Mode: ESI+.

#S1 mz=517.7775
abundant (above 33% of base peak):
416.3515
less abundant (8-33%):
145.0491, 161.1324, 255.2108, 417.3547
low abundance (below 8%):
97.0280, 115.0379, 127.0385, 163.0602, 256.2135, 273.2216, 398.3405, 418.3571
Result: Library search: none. Formula: undetermined. Small ions: 161.1324 C12H17+, 115.0379 C5H7O3+. tR 189 s.

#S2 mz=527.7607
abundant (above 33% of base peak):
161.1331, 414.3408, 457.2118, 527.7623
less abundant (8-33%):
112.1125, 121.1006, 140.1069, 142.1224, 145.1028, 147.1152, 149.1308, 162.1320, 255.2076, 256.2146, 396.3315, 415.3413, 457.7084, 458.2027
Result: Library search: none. Formula: undetermined. Small ions: 142.1224 C8H16NO+, 140.1069 C8H14NO+, 121.1006 C9H13+, 112.1125 C7H14N+. tR 167 s.

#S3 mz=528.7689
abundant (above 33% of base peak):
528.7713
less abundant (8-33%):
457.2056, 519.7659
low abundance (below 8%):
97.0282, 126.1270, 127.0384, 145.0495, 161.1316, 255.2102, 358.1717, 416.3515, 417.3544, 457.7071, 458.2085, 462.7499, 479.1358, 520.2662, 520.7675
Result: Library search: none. Formula: undetermined. Small ions: 161.1316 C12H17+, 126.1270 C8H16N+, 97.0282 C5H5O2+. tR 188 s.

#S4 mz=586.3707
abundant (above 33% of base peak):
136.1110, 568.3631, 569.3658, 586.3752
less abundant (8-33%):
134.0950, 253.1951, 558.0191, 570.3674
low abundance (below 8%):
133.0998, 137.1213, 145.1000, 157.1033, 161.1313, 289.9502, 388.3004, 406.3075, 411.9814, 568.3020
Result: Likely formula C34H51NO7 ([M+H]+, ion C34H52NO7+). tR 164 s.
Fragment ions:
586.3752: precursor
568.3631: C34H50NO6+ (H2O lost)
388.3004: C28H38N+
253.1951: C19H25+
161.1313: C12H17+
145.1000: C11H13+
136.1110: C9H14N+

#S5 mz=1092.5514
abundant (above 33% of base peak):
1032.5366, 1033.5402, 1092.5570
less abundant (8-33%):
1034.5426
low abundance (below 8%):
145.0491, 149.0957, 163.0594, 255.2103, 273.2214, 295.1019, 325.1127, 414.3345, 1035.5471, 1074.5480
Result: Tentative composition C52H86NO23+. tR 184 s.
Fragment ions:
1092.5570: precursor
1033.5402: C50H83NO21+•
1032.5366: C50H82NO21+ (C2H4O2 lost)
273.2214: C19H29O+
255.2103: C19H27+
163.0594: C6H11O5+
145.0491: C6H9O4+
Chance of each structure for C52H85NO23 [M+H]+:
CC(=O)OC1CC(C)CNC12OC1CC3C4CCC5CC(OC6OC(CO)C(OC7OC(CO)C(O)C(OC8OCC(O)C(O)C8O)C7OC7OC(CO)C(O)C(O)C7O)C(O)C6O)CCC5(C)C4CCC3(C)C1C2C (0.23)
not listed (0.77)

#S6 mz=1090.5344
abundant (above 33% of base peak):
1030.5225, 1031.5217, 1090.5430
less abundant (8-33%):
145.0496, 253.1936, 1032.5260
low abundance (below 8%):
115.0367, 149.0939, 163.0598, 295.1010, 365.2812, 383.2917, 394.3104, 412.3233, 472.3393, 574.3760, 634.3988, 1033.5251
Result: Likely formula C52H83NO23 ([M+H]+, ion C52H84NO23+). tR 177 s.
Fragment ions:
1090.5430: precursor
1030.5225: C50H80NO21+ (C2H4O2 lost)
634.3988: C28H60NO14+
394.3104: C27H40NO+
383.2917: C26H39O2+
295.1010: C11H19O9+
253.1936: C19H25+
163.0598: C6H11O5+
145.0496: C6H9O4+
Chance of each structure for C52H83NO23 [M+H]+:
CC(=O)OC1CC(C)CNC12OC1CC3C4CC=C5CC(OC6OC(CO)C(OC7OC(CO)C(O)C(OC8OCC(O)C(O)C8O)C7OC7OC(CO)C(O)C(O)C7O)C(O)C6O)CCC5(C)C4CCC3(C)C1C2C (in silico) (0.20)
not listed (0.80)

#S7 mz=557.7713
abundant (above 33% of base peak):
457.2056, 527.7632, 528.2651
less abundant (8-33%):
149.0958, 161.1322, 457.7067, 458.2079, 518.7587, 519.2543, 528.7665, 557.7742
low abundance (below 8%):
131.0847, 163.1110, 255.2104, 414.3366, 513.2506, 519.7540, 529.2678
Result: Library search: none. Formula: undetermined. Neutral losses: CH2O to 527.7632. Small ions: 161.1322 C12H17+, 149.0958 C10H13O+. tR 184 s.

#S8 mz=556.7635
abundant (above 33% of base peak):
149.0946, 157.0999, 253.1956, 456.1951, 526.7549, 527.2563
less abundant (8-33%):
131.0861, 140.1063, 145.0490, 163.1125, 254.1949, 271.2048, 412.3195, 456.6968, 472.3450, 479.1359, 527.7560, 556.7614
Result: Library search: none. Formula: undetermined. Neutral losses: CH2O to 526.7549. Small ions: 131.0861 C10H11+. tR 177 s.

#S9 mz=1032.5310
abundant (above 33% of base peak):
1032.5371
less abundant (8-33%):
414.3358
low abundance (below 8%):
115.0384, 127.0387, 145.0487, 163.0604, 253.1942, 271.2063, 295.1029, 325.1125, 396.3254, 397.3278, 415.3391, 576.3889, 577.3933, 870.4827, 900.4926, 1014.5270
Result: Tentatively CC1CC(O)C2C(C)C3C(CC4C5CC=C6CC(OC7OC(CO)C(OC8OC(CO)C(O)C(OC9OCC(O)C(O)C9O)C8OC8OC(CO)C(O)C(O)C8O)C(O)C7O)CCC6(C)C5CCC43C)N2C1 or a related isomer (C50H81NO21, [M+H]+). Likely class: Steroids and steroid derivatives. tR 183 s.
Fragment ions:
1032.5371: precursor
1014.5270: C50H80NO20+ (H2O lost)
900.4926: C45H74NO17+
870.4827: C44H72NO16+
576.3889: C33H54NO7+
414.3358: C27H44NO2+
396.3254: C27H42NO+
325.1125: C12H21O10+
295.1029: C11H19O9+
271.2063: C19H27O+
253.1942: C19H25+
163.0604: C6H11O5+
145.0487: C6H9O4+
127.0387: C6H7O3+
115.0384: C5H7O3+
Chance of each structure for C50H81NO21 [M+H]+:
Dehydrotomatine, CC1CCC2(NC1)OC1CC3C4CC=C5CC(OC6OC(CO)C(OC7OC(CO)C(O)C(OC8OCC(O)C(O)C8O)C7OC7OC(CO)C(O)C(O)C7O)C(O)C6O)CCC5(C)C4CCC3(C)C1C2C (0.29)
CC1CCC2(C)C(=NC1)OC1CC3C4CCC5CC(OC6OC(CO)C(OC7OC(CO)C(O)C(OC8OCC(O)C(O)C8O)C7OC7OC(CO)C(O)C(O)C7O)C(O)C6O)CCC5(C)C4CCC3(C)C12 (0.09)
CC1CC(O)C2C(C)C3C(CC4C5CC=C6CC(OC7OC(CO)C(OC8OC(CO)C(O)C(OC9OCC(O)C(O)C9O)C8OC8OC(CO)C(O)C(O)C8O)C(O)C7O)CCC6(C)C5CCC43C)N2C1 (0.06)
not listed (0.56)

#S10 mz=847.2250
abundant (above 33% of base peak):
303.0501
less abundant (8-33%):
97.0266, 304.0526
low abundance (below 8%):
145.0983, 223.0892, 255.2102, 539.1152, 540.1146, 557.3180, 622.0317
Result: Tentatively CC1OC(OCC2OC(Oc3c(-c4ccc(O)c(O)c4)oc4cc(O)cc(O)c4c3=O)C(OC3OCC(O)(COC(=O)c4ccccc4)C3O)C(O)C2O)C(O)C(O)C1O or a related isomer (C39H42O21, [M+H]+). Likely class: Flavonoids. tR 174 s.
Fragment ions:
539.1152: C27H23O12+
303.0501: C15H11O7+
Chance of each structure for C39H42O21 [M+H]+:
CC1OC(OCC2OC(Oc3c(-c4ccc(O)c(O)c4)oc4cc(O)cc(O)c4c3=O)C(OC3OCC(O)(COC(=O)c4ccccc4)C3O)C(O)C2O)C(O)C(O)C1O (0.33)
not listed (0.67)

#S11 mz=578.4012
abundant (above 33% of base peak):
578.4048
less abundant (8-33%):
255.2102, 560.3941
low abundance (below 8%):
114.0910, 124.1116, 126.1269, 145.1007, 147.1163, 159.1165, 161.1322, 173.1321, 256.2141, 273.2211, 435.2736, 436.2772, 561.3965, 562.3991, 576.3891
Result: Tentatively CC1CCC2(NC1)OC1CC3C4CCC5CC(OC6OC(CO)C(O)C(O)C6O)CCC5(C)C4CCC3(C)C1C2C or a related isomer (C33H55NO7, [M+H]+). Likely class: Steroids and steroid derivatives. tR 187 s.
Fragment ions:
578.4048: precursor
560.3941: C33H54NO6+ (H2O lost)
435.2736: C25H39O6+
273.2211: C19H29O+
255.2102: C19H27+
173.1321: C13H17+
161.1322: C12H17+
159.1165: C12H15+
147.1163: C11H15+
145.1007: C11H13+
126.1269: C8H16N+
124.1116: C8H14N+
114.0910: C6H12NO+
Chance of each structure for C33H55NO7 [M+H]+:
CC1CCC2(NC1)OC1CC3C4CCC5CC(OC6OC(CO)C(O)C(O)C6O)CCC5(C)C4CCC3(C)C1C2C (0.48)
not listed (0.52)

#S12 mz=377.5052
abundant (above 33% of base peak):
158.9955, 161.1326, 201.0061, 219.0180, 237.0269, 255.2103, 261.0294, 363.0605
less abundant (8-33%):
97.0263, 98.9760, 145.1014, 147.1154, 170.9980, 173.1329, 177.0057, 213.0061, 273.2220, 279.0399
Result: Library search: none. Formula: undetermined. Small ions: 173.1329 C13H17+, 161.1326 C12H17+, 145.1014 C11H13+. tR 185 s.

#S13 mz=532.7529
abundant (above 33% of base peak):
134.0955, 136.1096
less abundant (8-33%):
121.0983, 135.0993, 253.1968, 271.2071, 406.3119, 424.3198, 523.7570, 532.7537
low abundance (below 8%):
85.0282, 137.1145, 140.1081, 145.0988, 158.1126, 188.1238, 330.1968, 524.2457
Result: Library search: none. Formula: undetermined. Small ions: 134.0955 C9H12N+, 85.0282 C4H5O2+. tR 165 s.

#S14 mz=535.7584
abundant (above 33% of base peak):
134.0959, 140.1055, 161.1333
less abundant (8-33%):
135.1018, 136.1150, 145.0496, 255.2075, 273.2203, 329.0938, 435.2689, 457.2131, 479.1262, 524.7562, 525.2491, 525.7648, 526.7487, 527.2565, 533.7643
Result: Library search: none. Formula: undetermined. Small ions: 134.0959 C9H12N+. tR 169 s.

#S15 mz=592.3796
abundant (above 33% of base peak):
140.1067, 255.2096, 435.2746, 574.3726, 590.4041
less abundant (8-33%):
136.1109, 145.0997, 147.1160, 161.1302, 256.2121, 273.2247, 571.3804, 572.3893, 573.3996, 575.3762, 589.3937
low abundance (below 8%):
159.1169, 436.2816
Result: Likely formula C33H53NO8 ([M+H]+, ion C33H54NO8+). Likely class: Steroids and steroid derivatives. tR 169 s.
Fragment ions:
574.3726: C33H52NO7+ (H2O lost)
435.2746: C25H39O6+
255.2096: C19H27+
159.1169: C12H15+
147.1160: C11H15+
140.1067: C8H14NO+
136.1109: C9H14N+
Chance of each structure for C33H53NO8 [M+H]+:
CC1CNC2(OC3CC4C5CCC6CC(OC7OC(CO)C(O)C(O)C7O)CCC6(C)C5CCC4(C)C3C2C)C(=O)C1 (in silico) (0.11)
CC1CN=C(C(C)C2CCC3C4CC(O)C5CC(OC6OC(CO)C(O)C(O)C6O)CCC5(C)C4CCC23C)CC1=O (in silico) (0.04)
not listed (0.85)

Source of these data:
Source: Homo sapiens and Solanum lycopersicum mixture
MS platform: maXis
Serum percent: 0
Material: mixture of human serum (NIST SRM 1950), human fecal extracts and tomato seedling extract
Extract: 70/30 methanol/water, SPE Oasis HLB
Title: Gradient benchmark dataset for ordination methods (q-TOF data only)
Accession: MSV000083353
